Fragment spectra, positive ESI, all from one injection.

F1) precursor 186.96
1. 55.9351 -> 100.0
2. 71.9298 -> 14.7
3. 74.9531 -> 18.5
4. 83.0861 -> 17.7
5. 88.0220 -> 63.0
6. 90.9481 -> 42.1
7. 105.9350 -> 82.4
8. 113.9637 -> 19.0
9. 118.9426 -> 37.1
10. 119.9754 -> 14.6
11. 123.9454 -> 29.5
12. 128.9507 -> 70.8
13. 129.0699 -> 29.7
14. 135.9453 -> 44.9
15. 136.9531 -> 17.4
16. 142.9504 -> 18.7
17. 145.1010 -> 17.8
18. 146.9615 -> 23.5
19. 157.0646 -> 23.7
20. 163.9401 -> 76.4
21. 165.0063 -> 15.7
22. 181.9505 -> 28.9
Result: Likely inorganic or metal-containing ion. Estimated probability 0.80. Eluted at 4.0 min.

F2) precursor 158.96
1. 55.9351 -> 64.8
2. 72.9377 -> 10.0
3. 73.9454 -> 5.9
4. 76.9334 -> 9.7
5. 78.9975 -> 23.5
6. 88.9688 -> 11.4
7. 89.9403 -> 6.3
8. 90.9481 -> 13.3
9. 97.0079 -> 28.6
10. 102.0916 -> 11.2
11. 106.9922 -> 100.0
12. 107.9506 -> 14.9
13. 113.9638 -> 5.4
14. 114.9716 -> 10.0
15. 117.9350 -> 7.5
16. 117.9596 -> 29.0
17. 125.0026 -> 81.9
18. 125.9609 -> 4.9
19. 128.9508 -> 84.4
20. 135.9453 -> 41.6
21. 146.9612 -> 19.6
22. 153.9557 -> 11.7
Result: Likely inorganic or metal-containing ion. Estimated probability 0.80. Eluted at 4.0 min.

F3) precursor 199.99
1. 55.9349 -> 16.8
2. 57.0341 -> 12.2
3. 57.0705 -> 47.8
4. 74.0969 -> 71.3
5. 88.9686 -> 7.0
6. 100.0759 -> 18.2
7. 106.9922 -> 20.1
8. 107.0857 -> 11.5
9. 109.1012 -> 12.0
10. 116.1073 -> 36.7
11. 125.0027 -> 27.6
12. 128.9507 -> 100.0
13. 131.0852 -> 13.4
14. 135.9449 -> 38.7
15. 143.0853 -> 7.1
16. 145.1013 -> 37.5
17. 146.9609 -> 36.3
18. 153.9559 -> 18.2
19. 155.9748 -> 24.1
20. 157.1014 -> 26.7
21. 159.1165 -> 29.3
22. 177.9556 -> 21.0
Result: Probably not a sample metabolite as such: iron adduct ion, FeC4H13O3Cl+. Estimated probability 0.94. Eluted at 4.0 min.

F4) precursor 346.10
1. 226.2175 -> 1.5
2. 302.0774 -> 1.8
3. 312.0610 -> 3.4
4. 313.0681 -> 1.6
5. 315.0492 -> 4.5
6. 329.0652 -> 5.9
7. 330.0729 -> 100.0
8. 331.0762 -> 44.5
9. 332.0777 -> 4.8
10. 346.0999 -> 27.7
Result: [M+H]+ of C18H16O7; probably Pachypodol, COc1cc(O)c2c(=O)c(OC)c(-c3ccc(O)c(OC)c3)oc2c1 or a near isomer. Likely class: Flavonoids. What was isolated is the M+1 isotope of that ion. Estimated probability 0.81. Eluted at 4.0 min.

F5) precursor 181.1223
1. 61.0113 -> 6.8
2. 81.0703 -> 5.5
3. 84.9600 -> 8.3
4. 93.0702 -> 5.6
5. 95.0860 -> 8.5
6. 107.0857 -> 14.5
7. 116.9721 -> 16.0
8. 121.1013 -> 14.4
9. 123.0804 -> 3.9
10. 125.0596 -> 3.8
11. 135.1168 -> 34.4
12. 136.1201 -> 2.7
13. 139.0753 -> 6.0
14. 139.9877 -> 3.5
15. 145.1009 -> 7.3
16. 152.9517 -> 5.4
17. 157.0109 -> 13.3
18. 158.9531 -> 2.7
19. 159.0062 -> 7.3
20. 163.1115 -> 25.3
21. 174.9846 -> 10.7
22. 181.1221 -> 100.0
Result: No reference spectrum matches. No confident formula. By mass alone: 163.1115 C11H15O+, 125.0596 C7H9O2+, 123.0804 C8H11O+, 107.0857 C8H11+, 95.0860 C7H11+, 93.0702 C7H9+, 81.0703 C6H9+. Eluted at 4.0 min.

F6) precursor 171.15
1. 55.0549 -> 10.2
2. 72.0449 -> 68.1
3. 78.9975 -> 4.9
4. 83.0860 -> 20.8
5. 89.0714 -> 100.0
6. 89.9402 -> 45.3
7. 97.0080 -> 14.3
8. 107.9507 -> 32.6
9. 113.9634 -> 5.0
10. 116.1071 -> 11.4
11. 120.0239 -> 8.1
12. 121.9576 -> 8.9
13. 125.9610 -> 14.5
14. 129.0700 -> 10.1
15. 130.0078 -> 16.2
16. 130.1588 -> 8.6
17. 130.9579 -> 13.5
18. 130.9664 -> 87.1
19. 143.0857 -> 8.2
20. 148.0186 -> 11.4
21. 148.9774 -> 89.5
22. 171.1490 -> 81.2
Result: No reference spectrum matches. No confident formula. By mass alone: 116.1071 C6H14NO+, 89.0714 C3H9N2O+, 83.0860 C6H11+, 72.0449 C3H6NO+. Eluted at 4.0 min.

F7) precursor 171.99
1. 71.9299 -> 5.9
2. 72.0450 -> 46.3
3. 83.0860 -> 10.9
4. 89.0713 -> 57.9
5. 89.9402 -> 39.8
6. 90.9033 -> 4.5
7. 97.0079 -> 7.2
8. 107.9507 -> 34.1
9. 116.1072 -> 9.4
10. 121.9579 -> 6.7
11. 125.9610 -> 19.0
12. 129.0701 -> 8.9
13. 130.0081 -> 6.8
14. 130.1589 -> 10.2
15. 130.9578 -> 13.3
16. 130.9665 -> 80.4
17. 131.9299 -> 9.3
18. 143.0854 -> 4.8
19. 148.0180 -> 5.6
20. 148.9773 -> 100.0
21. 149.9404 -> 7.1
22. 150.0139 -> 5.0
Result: Likely inorganic or metal-containing ion. Estimated probability 0.80. Eluted at 4.0 min.

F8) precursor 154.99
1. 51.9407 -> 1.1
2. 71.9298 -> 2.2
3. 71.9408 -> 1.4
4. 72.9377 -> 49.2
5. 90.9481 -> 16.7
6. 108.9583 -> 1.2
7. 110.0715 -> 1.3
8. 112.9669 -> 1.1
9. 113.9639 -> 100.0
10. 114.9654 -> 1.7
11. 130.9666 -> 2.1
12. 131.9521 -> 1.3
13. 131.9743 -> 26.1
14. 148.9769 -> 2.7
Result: Likely inorganic or metal-containing ion. Estimated probability 0.80. Eluted at 4.1 min.

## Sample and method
Organism or sample type: Euphorbiaceae
Instrument: Q-Exactive Plus
Preparation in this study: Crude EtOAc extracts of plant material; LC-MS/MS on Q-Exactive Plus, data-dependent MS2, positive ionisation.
Material: plant crude extract
Method: Q-Exactive Plus, ddMS2, positive mode
Setting: New Caledonia
Extract: ethyl acetate
Dataset: New Caledonian Euphorbiaceae part2
Accession: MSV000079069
